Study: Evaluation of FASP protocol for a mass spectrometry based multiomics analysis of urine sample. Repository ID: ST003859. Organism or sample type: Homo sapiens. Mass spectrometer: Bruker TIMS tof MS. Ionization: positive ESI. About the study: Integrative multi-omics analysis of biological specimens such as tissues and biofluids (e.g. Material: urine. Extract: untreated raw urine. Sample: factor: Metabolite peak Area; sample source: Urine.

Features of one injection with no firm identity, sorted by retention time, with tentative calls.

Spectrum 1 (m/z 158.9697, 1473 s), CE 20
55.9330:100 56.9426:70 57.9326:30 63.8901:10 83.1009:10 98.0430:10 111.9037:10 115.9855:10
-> Reads as inorganic or metal-containing ion. A better scan would help confirm this.

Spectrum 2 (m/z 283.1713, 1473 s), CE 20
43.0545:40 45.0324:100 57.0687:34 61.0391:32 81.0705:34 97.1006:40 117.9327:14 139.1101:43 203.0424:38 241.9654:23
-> Ion C12H27O7+, likely [M+H]+ of C12H26O7; structure open. A better scan would help confirm this.
Chance of each structure for C12H26O7 [M+H]+: Hexaethylene glycol, OCCOCCOCCOCCOCCOCCO: 0.23 | none of these: 0.77
Peak formulas, by exact mass: 139.1101 C9H15O+ | 97.1006 C7H13+ | 81.0705 C6H9+ | 57.0687 C4H9+ | 45.0324 C2H5O+ | 43.0545 C3H7+

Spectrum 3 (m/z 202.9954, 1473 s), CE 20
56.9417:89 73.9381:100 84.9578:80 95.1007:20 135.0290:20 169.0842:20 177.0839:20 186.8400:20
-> Reads as inorganic or metal-containing ion.

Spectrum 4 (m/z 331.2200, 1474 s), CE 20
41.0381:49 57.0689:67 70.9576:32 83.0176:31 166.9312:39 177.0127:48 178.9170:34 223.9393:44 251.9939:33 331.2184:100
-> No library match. No confident formula. By mass alone: 57.0689 C4H9+, 41.0381 C3H5+.

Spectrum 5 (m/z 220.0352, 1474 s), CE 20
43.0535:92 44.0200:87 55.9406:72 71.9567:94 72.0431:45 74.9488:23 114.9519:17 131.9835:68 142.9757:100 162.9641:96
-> Reads as inorganic or metal-containing ion.

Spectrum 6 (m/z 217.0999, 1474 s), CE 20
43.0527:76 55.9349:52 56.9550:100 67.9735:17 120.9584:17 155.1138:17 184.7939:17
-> Reads as inorganic or metal-containing ion. A better scan would help confirm this.

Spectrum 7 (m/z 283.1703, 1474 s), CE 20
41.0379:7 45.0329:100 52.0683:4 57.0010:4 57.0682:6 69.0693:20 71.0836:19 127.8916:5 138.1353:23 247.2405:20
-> Ion C12H27O7+, likely [M+H]+ of C12H26O7; structure open. A better scan would help confirm this. The spectrum may be mixed.
Chance of each structure for C12H26O7 [M+H]+: Hexaethylene glycol, OCCOCCOCCOCCOCCOCCO: 0.23 | none of these: 0.77
Peak formulas, by exact mass: 71.0836 C5H11+ | 69.0693 C5H9+ | 57.0682 C4H9+ | 45.0329 C2H5O+ | 41.0379 C3H5+

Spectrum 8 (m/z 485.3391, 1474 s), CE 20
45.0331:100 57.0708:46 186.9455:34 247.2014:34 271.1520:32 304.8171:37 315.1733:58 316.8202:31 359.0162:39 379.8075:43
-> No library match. Ranked ion formulas (unconfirmed): C25H50NaO7+ 0.10. By mass alone: 57.0708 C4H9+, 45.0331 C2H5O+.

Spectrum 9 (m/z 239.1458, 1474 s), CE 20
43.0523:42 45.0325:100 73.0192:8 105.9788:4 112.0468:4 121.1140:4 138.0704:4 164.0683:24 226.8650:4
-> Ion C10H23O6+, likely [M+H]+ of C10H22O6; structure open. A better scan would help confirm this.
Chance of each structure for C10H22O6 [M+H]+: pentaethylene glycol, OCCOCCOCCOCCOCCO: 0.27 | none of these: 0.73
Peak formulas, by exact mass: 45.0325 C2H5O+ | 43.0523 C3H7+

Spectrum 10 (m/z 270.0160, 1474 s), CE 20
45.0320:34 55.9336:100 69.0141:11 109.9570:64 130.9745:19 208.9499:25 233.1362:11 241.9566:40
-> Reads as inorganic or metal-containing ion.

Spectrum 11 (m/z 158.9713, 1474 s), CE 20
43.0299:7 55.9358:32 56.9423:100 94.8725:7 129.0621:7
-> Reads as inorganic or metal-containing ion.

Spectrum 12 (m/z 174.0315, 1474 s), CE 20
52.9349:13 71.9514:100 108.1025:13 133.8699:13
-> Tentative composition C5H8N3O2S+. Much of the strong signal is not assigned to this ion.

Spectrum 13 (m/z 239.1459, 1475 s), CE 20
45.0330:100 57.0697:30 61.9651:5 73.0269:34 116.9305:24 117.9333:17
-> Ion C10H23O6+, likely [M+H]+ of C10H22O6; structure open. A better scan would help confirm this.
Chance of each structure for C10H22O6 [M+H]+: pentaethylene glycol, OCCOCCOCCOCCOCCO: 0.27 | none of these: 0.73
Peak formulas, by exact mass: 73.0269 C3H5O2+ | 57.0697 C4H9+ | 45.0330 C2H5O+

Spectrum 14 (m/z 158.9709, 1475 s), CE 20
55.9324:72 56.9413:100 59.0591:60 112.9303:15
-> Reads as inorganic or metal-containing ion.

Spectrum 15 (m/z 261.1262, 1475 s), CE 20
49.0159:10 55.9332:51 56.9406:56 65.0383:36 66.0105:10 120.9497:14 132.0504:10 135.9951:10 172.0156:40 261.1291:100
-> Tentative composition C10H22NaO6+. Another ion of the same compound would help confirm this. Much of the strong signal is not assigned to this ion.
